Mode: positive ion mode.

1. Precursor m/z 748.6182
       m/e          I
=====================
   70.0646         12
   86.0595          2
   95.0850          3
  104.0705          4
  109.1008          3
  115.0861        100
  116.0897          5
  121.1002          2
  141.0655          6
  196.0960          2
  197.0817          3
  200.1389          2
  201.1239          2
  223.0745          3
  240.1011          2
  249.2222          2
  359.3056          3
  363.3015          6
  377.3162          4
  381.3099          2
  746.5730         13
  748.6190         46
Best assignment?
By mass alone: 141.0655 C6H9N2O2+, 115.0861 C5H11N2O+, 70.0646 C4H8N+. RT 22.3 min.

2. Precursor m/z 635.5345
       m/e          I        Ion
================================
   70.0647         27   C4H8N+
   95.0851          3
  109.1005          4   C8H13+
  115.0863        100 C5H11N2O+
  116.0705         20 C5H10NO2+
  129.1010          3
  133.0965         10 C5H13N2O2+
  159.0764          4
  350.2693          5 C21H36NO3+
  635.5355         55 precursor
What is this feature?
Ion formula probably C38H71N2O5+. RT 21.2 min.
Candidates for C38H70N2O5 [M+H]+, with the chance of each: 6% CCCCCC=CCC=CCCCCCCCCCCCC(=O)OC(CCCC)CCCCCC(=O)NC(CCCN)C(=O)O; 4% CCCCCCC=CCC=CCCCCCCCC(=O)OC(CCCCCC)CCCCCCC(=O)NC(CCCN)C(=O)O; 4% CCCCCC=CCC=CCCCCCCCCCC(=O)OC(CCCCCC)CCCCCC(=O)NC(CCCN)C(=O)O; 4% CCCCCCC=CCC=CCCCCCCCCCC(=O)OC(CCCCC)CCCCCC(=O)NC(CCCN)C(=O)O; 82% other

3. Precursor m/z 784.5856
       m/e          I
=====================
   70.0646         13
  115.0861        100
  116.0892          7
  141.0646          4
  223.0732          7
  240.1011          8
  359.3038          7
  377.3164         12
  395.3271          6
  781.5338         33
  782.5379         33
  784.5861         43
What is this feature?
By mass alone: 115.0861 C5H11N2O+, 70.0646 C4H8N+. RT 21.2 min.

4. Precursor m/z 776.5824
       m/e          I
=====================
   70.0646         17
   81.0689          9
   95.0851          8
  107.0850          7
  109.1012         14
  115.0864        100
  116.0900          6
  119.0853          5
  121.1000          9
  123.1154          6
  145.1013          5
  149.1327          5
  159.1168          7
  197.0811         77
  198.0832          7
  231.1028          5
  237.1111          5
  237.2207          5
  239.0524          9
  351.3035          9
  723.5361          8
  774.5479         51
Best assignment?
By mass alone: 159.1168 C12H15+, 149.1327 C11H17+, 145.1013 C11H13+, 121.1000 C9H13+, 119.0853 C9H11+, 115.0864 C5H11N2O+, 109.1012 C8H13+, 107.0850 C8H11+, 95.0851 C7H11+, 81.0689 C6H9+, 70.0646 C4H8N+. Commonly read as 70.0646 (proline immonium), though other structures fit. RT 20.8 min.

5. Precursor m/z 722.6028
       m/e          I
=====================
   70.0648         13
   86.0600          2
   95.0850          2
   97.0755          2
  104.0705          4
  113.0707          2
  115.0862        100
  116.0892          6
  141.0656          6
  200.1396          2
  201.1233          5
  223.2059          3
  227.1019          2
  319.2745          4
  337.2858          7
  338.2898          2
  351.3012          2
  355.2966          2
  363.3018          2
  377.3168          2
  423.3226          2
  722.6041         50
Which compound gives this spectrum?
By mass alone: 115.0862 C5H11N2O+, 70.0648 C4H8N+. RT 22.2 min.

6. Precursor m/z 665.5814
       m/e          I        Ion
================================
   70.0648         23   C4H8N+
  113.0704          4
  115.0860        100 C5H11N2O+
  116.0698         17 C5H10NO2+
  116.0896          9
  133.0966          6 C5H13N2O2+
  159.0757          4
  663.5674         39
  665.5829         39 precursor
Best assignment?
Tentatively CCCCCCCCCC=CCCCCCCCCCC(=O)OC(CCCCCC)CCCCCCC(=O)NC(CCCN)C(=O)O or a related isomer (C40H76N2O5, [M+H]+). RT 22.4 min.

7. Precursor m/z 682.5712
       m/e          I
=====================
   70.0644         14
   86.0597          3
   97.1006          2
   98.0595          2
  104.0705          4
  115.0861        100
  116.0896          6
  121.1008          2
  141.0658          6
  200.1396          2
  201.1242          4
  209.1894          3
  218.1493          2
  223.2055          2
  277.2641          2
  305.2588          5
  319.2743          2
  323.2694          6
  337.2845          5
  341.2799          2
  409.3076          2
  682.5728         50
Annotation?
By mass alone: 115.0861 C5H11N2O+, 70.0644 C4H8N+. RT 21.1 min.

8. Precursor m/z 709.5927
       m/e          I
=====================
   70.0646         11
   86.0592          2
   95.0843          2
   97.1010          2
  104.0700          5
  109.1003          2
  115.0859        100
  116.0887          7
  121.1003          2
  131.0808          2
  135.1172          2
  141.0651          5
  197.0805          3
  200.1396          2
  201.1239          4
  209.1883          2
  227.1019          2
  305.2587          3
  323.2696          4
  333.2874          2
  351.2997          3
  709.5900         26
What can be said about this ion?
By mass alone: 141.0651 C6H9N2O2+, 115.0859 C5H11N2O+, 70.0646 C4H8N+. RT 20.8 min.

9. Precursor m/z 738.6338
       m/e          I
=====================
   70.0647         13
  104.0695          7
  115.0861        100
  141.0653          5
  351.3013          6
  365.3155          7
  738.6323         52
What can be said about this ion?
By mass alone: 115.0861 C5H11N2O+, 104.0695 C4H10NO2+, 70.0647 C4H8N+. RT 22.0 min.

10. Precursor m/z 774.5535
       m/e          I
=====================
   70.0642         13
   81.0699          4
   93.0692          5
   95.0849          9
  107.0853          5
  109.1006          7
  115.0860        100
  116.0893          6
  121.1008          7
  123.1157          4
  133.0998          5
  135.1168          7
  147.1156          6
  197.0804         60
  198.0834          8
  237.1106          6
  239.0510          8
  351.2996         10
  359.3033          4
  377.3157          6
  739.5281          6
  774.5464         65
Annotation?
By mass alone: 147.1156 C11H15+, 135.1168 C10H15+, 121.1008 C9H13+, 115.0860 C5H11N2O+, 109.1006 C8H13+, 95.0849 C7H11+, 93.0692 C7H9+, 70.0642 C4H8N+. RT 20.9 min.

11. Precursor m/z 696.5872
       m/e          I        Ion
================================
   70.0647         13   C4H8N+
   83.0851          2
   86.0599          2
   97.1011          2
  104.0705          4 C4H10NO2+
  115.0864        100 C5H11N2O+
  116.0892          5
  141.0659          6 C6H9N2O2+
  200.1393          2
  201.1233          4 C9H17N2O3+
  223.2059          4
  237.2208          2
  240.2314          2
  319.2752          5 C20H35N2O+
  323.2710          2
  337.2863          9  C25H37+
  338.2885          2
  351.3011          3
  355.2956          3
  423.3236          3
  440.3492          2
  696.5895         43 precursor
Annotation?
Ion formula probably C40H78N3O6+. RT 22.2 min.

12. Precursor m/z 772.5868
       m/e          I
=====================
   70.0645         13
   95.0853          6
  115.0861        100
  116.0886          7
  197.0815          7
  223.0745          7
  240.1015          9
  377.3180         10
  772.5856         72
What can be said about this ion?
By mass alone: 115.0861 C5H11N2O+, 95.0853 C7H11+, 70.0645 C4H8N+. RT 22.0 min.

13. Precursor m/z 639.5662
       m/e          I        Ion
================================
   70.0646         30   C4H8N+
   71.0671          2
   81.0696          2
   83.0847          2
   84.0801          2
   95.0848          3
   97.1012          2
  113.0701          2
  115.0860        100 C5H11N2O+
  116.0699         20 C5H10NO2+
  116.0885          5
  121.1016          2
  133.0966          7 C5H13N2O2+
  141.0657          2
  159.0757          3
  237.2229          2
  351.3018          3
  352.2846          4 C21H38NO3+
  365.3156          2
  366.3008          4 C22H40NO3+
  637.5453          4
  639.5659         47 precursor
Annotation?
C38H75N2O5+; most likely C38H74N2O5 as [M+H]+. No structure assigned. RT 21.3 min.
Candidates for C38H74N2O5 [M+H]+, with the chance of each: 8% CCCCCCCCCCCCCCCCC(=O)OC(CCCCCCCCCCCCC)CC(=O)NC(CCCN)C(=O)O (in silico); 3% CCCCCCCCCCCCCCCCC(=O)OC(CCCCCCCC)CCCCCCC(=O)NC(CCCN)C(=O)O; 3% CC(C)CCCCCCCCCCCCCC(=O)OC(CCCCCCCCCCC(C)C)CC(=O)NC(CCCN)C(=O)O (in silico); 86% other

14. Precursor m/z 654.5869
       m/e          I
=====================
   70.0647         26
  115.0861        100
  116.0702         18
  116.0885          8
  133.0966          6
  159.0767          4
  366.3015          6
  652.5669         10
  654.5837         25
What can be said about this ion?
Ion formula probably C39H77N2O5+. The selected precursor is its M+1 isotope peak. RT 22.4 min.

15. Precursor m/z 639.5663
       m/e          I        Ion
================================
   70.0644         31   C4H8N+
   83.0860          2
   95.0852          2
   97.0765          2
   97.1003          3
  113.0710          3
  115.0860        100 C5H11N2O+
  116.0705         20 C5H10NO2+
  116.0883          6
  133.0968          6 C5H13N2O2+
  141.0660          4
  159.0761          2
  338.2682          2
  352.2859          3
  366.2985          4
  637.5513         14
  639.5660         35 precursor
Best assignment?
C38H75N2O5+; most likely C38H74N2O5 as [M+H]+. No structure assigned. Class: Carboxylic acids and derivatives. RT 22.0 min.
Candidates for C38H74N2O5 [M+H]+, with the chance of each: 8% CCCCCCCCCCCCCCCCC(=O)OC(CCCCCCCCCCCCC)CC(=O)NC(CCCN)C(=O)O (in silico); 3% CCCCCCCCCCCCCCCCC(=O)OC(CCCCCCCC)CCCCCCC(=O)NC(CCCN)C(=O)O; 3% CC(C)CCCCCCCCCCCCCC(=O)OC(CCCCCCCCCCC(C)C)CC(=O)NC(CCCN)C(=O)O (in silico); 86% other

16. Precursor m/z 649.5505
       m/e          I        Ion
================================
   70.0645         30   C4H8N+
   81.0690          3
   83.0854          2
   95.0853          5   C7H11+
   97.0756          2
   97.1006          2
  109.1008          3
  113.0706          2
  115.0860        100 C5H11N2O+
  116.0700         23 C5H10NO2+
  116.0888          6
  123.1163          2
  133.0972          9 C5H13N2O2+
  141.0656          3
  159.0763          4
  331.2752          2
  349.2852          3
  350.2697          5 C21H36NO3+
  367.2962          2
  377.3163          2
  378.3007          4 C23H40NO3+
  649.5510         54 precursor
Annotation?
Tentatively CCCCCCC=CCCCCCCCC(=O)OC(C=CCCCCCCCC)CCCCCCC(=O)NC(CCCN)C(=O)O or a related isomer (C39H72N2O5, [M+H]+). RT 21.9 min.
Candidates for C39H72N2O5 [M+H]+, with the chance of each: 28% CCCCCCC=CCCCCCCCC(=O)OC(C=CCCCCCCCC)CCCCCCC(=O)NC(CCCN)C(=O)O; 72% other

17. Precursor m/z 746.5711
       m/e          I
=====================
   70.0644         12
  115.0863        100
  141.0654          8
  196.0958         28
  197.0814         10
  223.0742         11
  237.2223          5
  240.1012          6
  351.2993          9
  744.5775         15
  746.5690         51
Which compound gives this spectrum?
By mass alone: 141.0654 C6H9N2O2+, 115.0863 C5H11N2O+, 70.0644 C4H8N+. RT 21.8 min.

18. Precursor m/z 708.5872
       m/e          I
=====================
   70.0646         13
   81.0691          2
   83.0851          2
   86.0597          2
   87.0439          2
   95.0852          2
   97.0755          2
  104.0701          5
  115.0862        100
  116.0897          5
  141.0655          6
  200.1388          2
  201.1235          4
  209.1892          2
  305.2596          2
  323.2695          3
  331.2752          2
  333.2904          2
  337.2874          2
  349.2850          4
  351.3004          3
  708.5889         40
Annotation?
By mass alone: 141.0655 C6H9N2O2+, 115.0862 C5H11N2O+, 70.0646 C4H8N+. Candidate ion formulas, none certain: C41H78N3O6+, score 0.35. RT 21.2 min.

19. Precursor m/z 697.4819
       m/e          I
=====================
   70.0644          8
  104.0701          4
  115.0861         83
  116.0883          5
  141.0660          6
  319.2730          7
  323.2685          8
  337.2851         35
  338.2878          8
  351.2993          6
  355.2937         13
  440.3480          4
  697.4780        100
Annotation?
By mass alone: 115.0861 C5H11N2O+, 104.0701 C4H10NO2+, 70.0644 C4H8N+. RT 21.3 min.

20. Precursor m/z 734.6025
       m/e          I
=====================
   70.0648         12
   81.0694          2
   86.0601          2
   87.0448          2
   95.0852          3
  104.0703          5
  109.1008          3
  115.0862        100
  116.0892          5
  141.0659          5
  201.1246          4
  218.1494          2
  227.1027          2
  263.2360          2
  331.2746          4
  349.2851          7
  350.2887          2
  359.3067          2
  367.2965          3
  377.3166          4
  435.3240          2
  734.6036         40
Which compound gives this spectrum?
By mass alone: 115.0862 C5H11N2O+, 70.0648 C4H8N+. RT 21.5 min.

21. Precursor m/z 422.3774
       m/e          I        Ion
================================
  134.0957         20  C9H12N+
  148.1112         22 C10H14N+
  162.1264          5 C11H16N+
  336.2689         28 C24H34N+ loss of C6H14
  337.2727          6
  422.3775        100 precursor
What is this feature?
C30H48N+; most likely C30H47N as [M+H]+. No structure assigned. Class: Benzene and substituted derivatives. RT 21.5 min.

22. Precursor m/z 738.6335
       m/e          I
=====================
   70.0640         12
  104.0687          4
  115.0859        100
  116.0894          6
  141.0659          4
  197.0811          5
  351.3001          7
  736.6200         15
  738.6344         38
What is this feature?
By mass alone: 115.0859 C5H11N2O+, 70.0640 C4H8N+. RT 22.5 min.

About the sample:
Source: Vibrio coralliilyticus
Acquired on: impact II
Extract: fresh (wet) material
Material: bacterial culture from coral isolate
Repository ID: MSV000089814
